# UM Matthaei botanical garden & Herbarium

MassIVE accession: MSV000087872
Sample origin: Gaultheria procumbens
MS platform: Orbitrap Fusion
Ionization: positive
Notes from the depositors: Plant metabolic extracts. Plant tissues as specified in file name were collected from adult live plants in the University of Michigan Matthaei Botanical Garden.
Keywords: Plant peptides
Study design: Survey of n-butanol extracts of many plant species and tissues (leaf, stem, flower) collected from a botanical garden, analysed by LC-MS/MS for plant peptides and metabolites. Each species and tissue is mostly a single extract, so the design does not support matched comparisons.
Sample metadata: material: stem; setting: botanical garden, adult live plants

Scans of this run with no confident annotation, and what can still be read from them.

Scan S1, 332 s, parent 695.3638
{241.195, 100%} <C18H25+>
{109.065, 85%} <C7H9O+>
{253.195, 84%} <C19H25+>
{127.039, 79%} <C6H7O3+>
{85.029, 53%} <C4H5O2+>
{325.252, 49%} <C23H33O+>
{695.362, 47%} <C36H55O13+ (precursor)>
{145.050, 36%} <C6H9O4+>
{271.206, 34%} <C19H27O+>
{299.238, 33%} <C21H31O+>
{105.019, 31%} <C3H5O4+>
{231.050, 31%} <C9H11O7+>
{309.222, 26%} <C22H29O+>
{109.029, 23%} <C6H5O2+>
{129.055, 23%} <C6H9O3+>
{159.029, 22%} <C6H7O5+>
{145.101, 20%} <C11H13+>
{281.227, 20%} <C21H29+>
Tentative composition C36H55O13+. Confidence 0.75.

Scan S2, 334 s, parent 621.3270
{471.274, 100%} <C28H39O6+>
{361.180, 65%}
{379.190, 43%}
{349.180, 37%}
{223.148, 31%} <C17H19+>
{209.132, 19%} <C16H17+>
{151.039, 18%} <C8H7O3+>
{621.328, 18%} <C33H49O11+ (precursor)>
{115.039, 16%} <C5H7O3+>
{333.185, 15%} <C23H25O2+>
{343.171, 14%}
{97.029, 13%} <C5H5O2+>
{87.045, 12%} <C4H7O2+>
{331.170, 11%} <C23H23O2+>
{315.173, 10%} <C23H23O+>
{169.100, 9%} <C13H13+>
{143.085, 9%} <C11H11+>
{157.101, 9%} <C12H13+>
Tentative composition C33H49O11+. Confidence 0.51.

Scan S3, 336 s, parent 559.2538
{409.201, 100%} <C25H29O5+>
{345.185, 33%} <C24H25O2+>
{363.196, 32%} <C24H27O3+>
{381.207, 22%} <C24H29O4+>
{427.213, 20%} <C25H31O6+>
{559.253, 18%} <C30H39O10+ (precursor)>
{115.039, 17%} <C5H7O3+>
{87.045, 16%} <C4H7O2+>
{333.186, 16%} <C23H25O2+>
{97.029, 12%} <C5H5O2+>
{133.050, 11%} <C5H9O4+>
{69.034, 10%} <C4H5O+>
{157.101, 9%} <C12H13+>
{143.086, 9%} <C11H11+>
{141.070, 8%} <C11H9+>
{85.029, 7%} <C4H5O2+>
{379.189, 5%} <C24H27O4+>
{209.133, 5%} <C16H17+>
Tentative composition C30H39O10+. Confidence 0.89.

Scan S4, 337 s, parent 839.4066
{253.195, 100%} <C19H25+>
{393.278, 26%}
{411.288, 24%}
{271.205, 18%} <C19H27O+>
{281.226, 18%} <C21H29+>
{127.039, 18%} <C6H7O3+>
{255.211, 13%} <C19H27+>
{85.029, 13%} <C4H5O2+>
{251.179, 11%} <C19H23+>
{677.354, 11%}
{157.101, 10%} <C12H13+>
{519.257, 9%}
{105.019, 8%} <C3H5O4+>
{145.050, 7%} <C6H9O4+>
{375.268, 6%} <C27H35O+>
{147.117, 6%} <C11H15+>
{149.133, 5%} <C11H17+>
{159.117, 5%} <C12H15+>
Tentative composition C40H64NaO17+. This ion alone may not settle the call. Confidence 0.74.

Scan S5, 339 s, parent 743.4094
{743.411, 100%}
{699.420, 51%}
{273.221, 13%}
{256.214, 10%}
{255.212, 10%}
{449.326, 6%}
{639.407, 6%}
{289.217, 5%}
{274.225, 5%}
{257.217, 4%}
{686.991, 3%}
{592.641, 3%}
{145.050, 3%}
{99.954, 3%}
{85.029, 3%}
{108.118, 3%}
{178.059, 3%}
Mass differences fit CO2 to 699.420. Small ions: 85.029 C4H5O2+. No confident formula. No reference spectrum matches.

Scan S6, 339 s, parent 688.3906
{329.247, 100%} <C22H33O2+>
{145.050, 54%} <C6H9O4+>
{85.029, 52%} <C4H5O2+>
{255.210, 50%} <C19H27+>
{127.039, 26%} <C6H7O3+>
{163.060, 20%} <C6H11O5+>
{273.221, 15%} <C19H29O+>
{347.257, 14%} <C22H35O3+>
{97.029, 13%} <C5H5O2+>
{161.132, 6%} <C12H17+>
{179.106, 5%} <C11H15O2+>
{163.148, 4%} <C12H19+>
{109.029, 4%} <C6H5O2+>
{325.115, 3%}
{311.236, 2%}
{61.029, 2%}
{91.040, 2%}
{99.044, 2%}
Ion C34H58NO13+, likely [M+NH4]+ of C34H54O13; structure open. Confidence 0.81.
Ranked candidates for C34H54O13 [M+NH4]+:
- 0.45 CC1C(=O)OC2CC3C4CCC5CC(OC6OC(CO)C(O)C(O)C6OC6OC(CO)C(O)C(O)C6O)CCC5(C)C4CCC3(C)C21
- 0.04 CC1(C)C(OC2OC(CO)C(O)C(O)C2OC2OC(CO)C(O)C(O)C2O)C(=O)CC2(C)C1CC(O)C1(C)C2CCC2C=CCC21C
- 0.51 something else

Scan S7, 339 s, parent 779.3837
{269.190, 100%} <C19H25O+>
{287.201, 61%} <C19H27O2+>
{129.055, 47%} <C6H9O3+>
{251.179, 46%} <C19H23+>
{189.076, 32%} <C8H13O5+>
{69.034, 21%} <C4H5O+>
{111.044, 16%} <C6H7O2+>
{334.819, 10%}
{73.029, 9%} <C3H5O2+>
{99.044, 9%} <C5H7O2+>
{83.050, 9%} <C5H7O+>
{297.223, 8%}
{115.039, 8%} <C5H7O3+>
{241.194, 7%} <C18H25+>
{334.785, 7%}
{334.856, 7%}
{139.075, 6%} <C8H11O2+>
{746.240, 6%}
Tentative composition C40H59O15+. Confidence 0.57.

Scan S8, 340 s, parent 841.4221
{255.211, 100%} <C19H27+>
{679.370, 38%} <C36H55O12+>
{127.039, 35%} <C6H7O3+>
{273.222, 33%} <C19H29O+>
{239.178, 29%} <C18H23+>
{521.275, 26%} <C28H41O9+>
{85.029, 24%} <C4H5O2+>
{413.302, 20%}
{395.295, 20%} <C27H39O2+>
{281.226, 18%} <C21H29+>
{661.357, 17%} <C36H53O11+>
{145.050, 16%} <C6H9O4+>
{231.050, 15%} <C9H11O7+>
{431.316, 14%} <C27H43O4+>
{105.018, 14%} <C3H5O4+>
{161.133, 11%} <C12H17+>
{97.029, 11%} <C5H5O2+>
{283.242, 10%} <C21H31+>
Ion C42H65O17+, likely [M+H]+ of C42H64O17; structure open. Likely class: Steroids and steroid derivatives. Confidence 0.72.

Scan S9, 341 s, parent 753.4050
{255.211, 100%} <C19H27+>
{85.029, 20%} <C4H5O2+>
{145.049, 15%} <C6H9O4+>
{273.221, 15%} <C19H29O+>
{127.039, 9%} <C6H7O3+>
{97.029, 6%} <C5H5O2+>
{411.289, 4%}
{163.060, 4%}
{253.194, 3%}
{747.375, 3%}
{393.281, 2%}
{159.117, 2%}
{147.117, 2%}
{256.215, 2%}
{753.394, 2%}
{429.299, 2%}
{109.029, 2%}
{99.044, 1%}
Tentative composition C39H61O14+. Likely class: Steroids and steroid derivatives. Confidence 0.82.

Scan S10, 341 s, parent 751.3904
{751.390, 100%} <C39H59O14+ (precursor)>
{255.211, 66%} <C19H27+>
{145.049, 14%} <C6H9O4+>
{273.221, 14%} <C19H29O+>
{127.039, 6%} <C6H7O3+>
{435.273, 5%} <C25H39O6+>
{597.329, 4%} <C31H49O11+>
{409.272, 4%} <C27H37O3+>
{147.117, 3%} <C11H15+>
{163.060, 2%}
{145.101, 2%}
{427.284, 2%}
{159.117, 2%}
{109.029, 2%}
{161.133, 1%}
{726.020, 1%}
{726.152, 1%}
{389.030, 1%}
Tentative composition C39H59O14+. Confidence 0.58.

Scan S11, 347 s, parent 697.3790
{255.210, 100%} <C19H27+>
{273.221, 38%} <C19H29O+>
{85.029, 29%} <C4H5O2+>
{145.049, 23%} <C6H9O4+>
{97.029, 10%} <C5H5O2+>
{127.039, 9%} <C6H7O3+>
{373.272, 8%} <C24H37O3+>
{435.277, 8%}
{159.116, 5%} <C12H15+>
{355.265, 5%} <C24H35O2+>
{163.059, 5%}
{147.117, 5%} <C11H15+>
{530.014, 4%}
{201.760, 4%}
{674.150, 4%}
{495.182, 4%}
{91.050, 4%}
{255.922, 3%}
Tentative composition C36H57O13+. Confidence 0.80.

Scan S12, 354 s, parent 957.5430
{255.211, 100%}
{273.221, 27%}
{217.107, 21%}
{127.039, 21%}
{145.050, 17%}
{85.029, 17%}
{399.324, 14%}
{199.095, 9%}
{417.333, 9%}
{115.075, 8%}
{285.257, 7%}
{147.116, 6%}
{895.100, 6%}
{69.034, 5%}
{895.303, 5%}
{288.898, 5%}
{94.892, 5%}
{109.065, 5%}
Small ions: 147.116 C11H15+, 127.039 C6H7O3+, 115.075 C6H11O2+, 85.029 C4H5O2+. No confident formula. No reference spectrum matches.

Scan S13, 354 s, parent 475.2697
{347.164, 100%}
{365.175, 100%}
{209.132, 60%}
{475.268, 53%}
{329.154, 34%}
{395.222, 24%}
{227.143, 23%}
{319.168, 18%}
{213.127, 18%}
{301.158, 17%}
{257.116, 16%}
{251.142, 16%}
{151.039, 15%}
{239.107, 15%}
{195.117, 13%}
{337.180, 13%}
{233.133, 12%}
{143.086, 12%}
Tentative composition C27H39O7+.

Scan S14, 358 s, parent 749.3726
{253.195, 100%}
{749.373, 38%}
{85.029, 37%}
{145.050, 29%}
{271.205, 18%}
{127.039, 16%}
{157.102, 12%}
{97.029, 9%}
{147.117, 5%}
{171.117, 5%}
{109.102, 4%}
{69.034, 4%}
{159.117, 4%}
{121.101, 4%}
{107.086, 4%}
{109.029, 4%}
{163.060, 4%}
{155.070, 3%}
Formula candidates: C39H57O14+ (100% of fragment height); C32H62O17P+ (100% of fragment height). The first would be C39H56O14 as [M+H]+. Under C39H57O14+: peaks explained: 271.205 C19H27O+, 253.195 C19H25+, 171.117 C13H15+, 159.117 C12H15+, 157.102 C12H13+, 147.117 C11H15+, 145.050 C6H9O4+, 127.039 C6H7O3+, 109.102 C8H13+, 97.029 C5H5O2+, 85.029 C4H5O2+, 69.034 C4H5O+. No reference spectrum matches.

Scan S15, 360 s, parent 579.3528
{253.195, 100%} <C19H25+>
{579.350, 56%} <C32H51O9+ (precursor)>
{241.195, 54%} <C18H25+>
{85.029, 37%} <C4H5O2+>
{325.254, 36%} <C23H33O+>
{309.221, 36%} <C22H29O+>
{109.065, 27%} <C7H9O+>
{273.222, 26%} <C19H29O+>
{271.205, 25%} <C19H27O+>
{127.039, 21%} <C6H7O3+>
{327.231, 18%} <C22H31O2+>
{299.237, 17%} <C21H31O+>
{281.225, 17%} <C21H29+>
{149.133, 15%} <C11H17+>
{255.211, 15%} <C19H27+>
{165.091, 14%} <C10H13O2+>
{143.085, 12%} <C11H11+>
{381.280, 12%} <C26H37O2+>
Tentative composition C32H51O9+. Confidence 0.76.

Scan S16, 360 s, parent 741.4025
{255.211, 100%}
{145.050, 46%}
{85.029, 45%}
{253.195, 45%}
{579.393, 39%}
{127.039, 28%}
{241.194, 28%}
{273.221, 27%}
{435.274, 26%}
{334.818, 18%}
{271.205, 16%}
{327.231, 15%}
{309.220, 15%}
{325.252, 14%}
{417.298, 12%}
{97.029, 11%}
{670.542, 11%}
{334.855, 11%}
Mass differences fit C12H20O10 to 417.298. Small ions: 97.029 C5H5O2+, 85.029 C4H5O2+. No confident formula. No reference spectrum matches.

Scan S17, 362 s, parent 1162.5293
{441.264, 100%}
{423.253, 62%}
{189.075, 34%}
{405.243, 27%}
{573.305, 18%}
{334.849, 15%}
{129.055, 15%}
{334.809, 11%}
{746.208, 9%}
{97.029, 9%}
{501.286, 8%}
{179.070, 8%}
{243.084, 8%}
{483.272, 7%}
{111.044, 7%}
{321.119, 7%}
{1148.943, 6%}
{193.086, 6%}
Small ions: 129.055 C6H9O3+, 111.044 C6H7O2+, 97.029 C5H5O2+. No confident formula. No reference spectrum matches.

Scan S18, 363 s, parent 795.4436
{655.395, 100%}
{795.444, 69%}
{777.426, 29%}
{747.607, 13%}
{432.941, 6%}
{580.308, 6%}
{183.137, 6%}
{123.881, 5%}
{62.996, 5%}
Tentative composition C42H65O14+. The selected precursor is its M+2 isotope peak.

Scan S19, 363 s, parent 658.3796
{317.248, 100%} <C21H33O2+>
{299.237, 68%} <C21H31O+>
{145.050, 30%} <C6H9O4+>
{85.029, 25%} <C4H5O2+>
{281.226, 22%} <C21H29+>
{163.060, 17%} <C6H11O5+>
{127.039, 13%} <C6H7O3+>
{380.360, 5%}
{390.819, 5%}
{369.949, 5%}
{185.902, 5%}
{274.867, 5%}
{52.012, 4%}
{64.059, 4%}
[M+NH4]+ of C33H52O12; a weak lead is CC(=O)C1CCC2C3CC=C4CC(OC5OC(CO)C(O)C(O)C5OC5OC(CO)C(O)C(O)C5O)CCC4(C)C3CCC12C or something close to it. Likely class: Steroids and steroid derivatives. Confidence 0.51.
Ranked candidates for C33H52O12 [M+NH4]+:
- 0.10 CC(=O)C1CCC2C3CC=C4CC(OC5OC(CO)C(O)C(O)C5OC5OC(CO)C(O)C(O)C5O)CCC4(C)C3CCC12C
- 0.07 CC(=O)C1CCC2C3CC=C4CC(OC5OC(COC6OC(CO)C(O)C(O)C6O)C(O)C(O)C5O)CCC4(C)C3CCC12C
- 0.03 CC(=O)C1CCC2C3CC=C4CC(OC5OC(CO)C(OC6OC(CO)C(O)C(O)C6O)C(O)C5O)CCC4(C)C3CCC12C (in silico)
- 0.80 something else

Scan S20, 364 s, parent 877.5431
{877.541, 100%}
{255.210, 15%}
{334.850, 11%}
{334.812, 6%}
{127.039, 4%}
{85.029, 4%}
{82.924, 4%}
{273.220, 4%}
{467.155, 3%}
Small ions: 127.039 C6H7O3+, 85.029 C4H5O2+. No confident formula. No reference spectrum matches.

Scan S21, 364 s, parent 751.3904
{255.211, 100%} <C19H27+>
{751.390, 33%} <C39H59O14+ (precursor)>
{85.029, 31%} <C4H5O2+>
{145.050, 30%} <C6H9O4+>
{273.221, 17%} <C19H29O+>
{127.039, 14%} <C6H7O3+>
{147.117, 9%} <C11H15+>
{97.029, 8%} <C5H5O2+>
{161.133, 7%} <C12H17+>
{163.060, 5%} <C6H11O5+>
{597.326, 5%} <C31H49O11+>
{435.276, 4%}
{159.117, 3%}
{69.034, 3%}
{173.133, 3%}
{145.101, 3%}
{109.029, 2%}
{427.286, 2%}
Tentative composition C39H59O14+. Confidence 0.58.

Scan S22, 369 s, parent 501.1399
{303.050, 100%} <C15H11O7+>
{501.139, 45%} <C25H25O11+ (precursor)>
{97.029, 10%} <C5H5O2+>
{334.861, 8%}
{401.050, 7%} <C19H13O10+>
{199.097, 6%} <C10H15O4+>
{427.062, 4%}
{115.039, 3%}
{99.044, 3%}
{302.040, 3%}
{334.940, 3%}
{224.190, 3%}
Tentative composition C25H25O11+. Confidence 0.53.

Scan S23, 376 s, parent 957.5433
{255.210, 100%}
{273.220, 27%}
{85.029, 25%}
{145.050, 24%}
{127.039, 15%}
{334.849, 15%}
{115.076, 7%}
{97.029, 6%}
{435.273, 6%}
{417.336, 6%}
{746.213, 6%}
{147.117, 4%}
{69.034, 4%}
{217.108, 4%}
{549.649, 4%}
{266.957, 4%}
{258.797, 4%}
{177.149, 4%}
Small ions: 127.039 C6H7O3+, 115.076 C6H11O2+, 97.029 C5H5O2+, 85.029 C4H5O2+. No confident formula. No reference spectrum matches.

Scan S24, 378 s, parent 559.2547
{409.201, 100%} <C25H29O5+>
{345.184, 33%} <C24H25O2+>
{363.195, 31%} <C24H27O3+>
{427.210, 22%} <C25H31O6+>
{115.039, 21%} <C5H7O3+>
{559.251, 19%} <C30H39O10+ (precursor)>
{381.206, 18%} <C24H29O4+>
{87.045, 17%} <C4H7O2+>
{333.184, 15%} <C23H25O2+>
{97.029, 15%} <C5H5O2+>
{133.050, 14%} <C5H9O4+>
{69.034, 11%} <C4H5O+>
{141.070, 9%} <C11H9+>
{85.029, 8%} <C4H5O2+>
{117.070, 8%} <C9H9+>
{157.101, 8%} <C12H13+>
{143.086, 7%} <C11H11+>
{334.820, 6%}
Tentative composition C30H39O10+. Confidence 0.89.

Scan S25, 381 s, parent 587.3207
{455.279, 100%} <C28H39O5+>
{587.320, 27%} <C33H47O9+ (precursor)>
{363.195, 20%} <C24H27O3+>
{381.206, 9%} <C24H29O4+>
{345.185, 6%}
{199.148, 3%}
{115.039, 3%}
{569.203, 2%}
{459.214, 2%}
{87.044, 2%}
{351.196, 2%}
{425.270, 2%}
{97.029, 2%}
{133.049, 2%}
{363.153, 1%}
{437.268, 1%}
{447.218, 1%}
{197.132, 1%}
Tentative composition C33H47O9+. Confidence 0.67.
